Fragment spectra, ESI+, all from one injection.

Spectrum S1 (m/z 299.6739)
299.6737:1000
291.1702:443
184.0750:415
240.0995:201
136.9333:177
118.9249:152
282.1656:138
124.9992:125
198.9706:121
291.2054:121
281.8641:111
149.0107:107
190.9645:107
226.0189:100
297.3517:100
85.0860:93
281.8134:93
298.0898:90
Unknown. It comes off at 5.1 min.

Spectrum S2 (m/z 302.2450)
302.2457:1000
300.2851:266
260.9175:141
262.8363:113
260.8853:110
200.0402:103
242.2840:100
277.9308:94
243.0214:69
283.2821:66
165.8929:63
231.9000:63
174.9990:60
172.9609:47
Composition C18H33NNaO+; not identified further. Another ion of the same compound would help confirm this. It comes off at 5.6 min.

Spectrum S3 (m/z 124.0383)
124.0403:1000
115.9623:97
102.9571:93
Best ion formula, uncertain: C6H6NO2+. A better scan would help confirm this. It comes off at 5.7 min.

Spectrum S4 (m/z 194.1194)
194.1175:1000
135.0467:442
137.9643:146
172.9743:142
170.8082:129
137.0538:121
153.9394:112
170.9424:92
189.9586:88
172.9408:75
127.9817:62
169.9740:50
Best ion formula, uncertain: C11H16NO2+. A better scan would help confirm this. Much of the strong signal is not assigned to this ion. It comes off at 6.7 min.

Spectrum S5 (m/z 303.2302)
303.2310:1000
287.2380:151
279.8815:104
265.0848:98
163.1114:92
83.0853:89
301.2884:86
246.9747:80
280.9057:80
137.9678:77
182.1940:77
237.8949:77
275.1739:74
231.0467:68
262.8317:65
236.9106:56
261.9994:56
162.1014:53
Best ion formula, uncertain: C18H32NaO2+. Another ion of the same compound would help confirm this. It comes off at 6.7 min.

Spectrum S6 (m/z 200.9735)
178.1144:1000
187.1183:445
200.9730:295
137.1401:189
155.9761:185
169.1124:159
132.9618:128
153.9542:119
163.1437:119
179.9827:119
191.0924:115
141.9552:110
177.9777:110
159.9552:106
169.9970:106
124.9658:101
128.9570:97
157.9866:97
Unknown. It comes off at 6.8 min.

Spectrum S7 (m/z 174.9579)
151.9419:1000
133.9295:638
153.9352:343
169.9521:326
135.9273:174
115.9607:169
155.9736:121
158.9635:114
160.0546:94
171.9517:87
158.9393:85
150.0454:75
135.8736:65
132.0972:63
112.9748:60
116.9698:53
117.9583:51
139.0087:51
Likely inorganic or metal-containing ion. It comes off at 7.9 min.

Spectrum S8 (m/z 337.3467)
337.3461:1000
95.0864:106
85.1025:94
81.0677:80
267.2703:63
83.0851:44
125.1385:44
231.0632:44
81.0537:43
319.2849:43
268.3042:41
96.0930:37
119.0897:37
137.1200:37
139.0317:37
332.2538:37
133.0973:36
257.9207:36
Not annotated. It comes off at 9.8 min.

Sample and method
Organism or sample type: Mus musculus
MS platform: maXis
Run details: material: serum; treatment: saline, Streptococcus
Data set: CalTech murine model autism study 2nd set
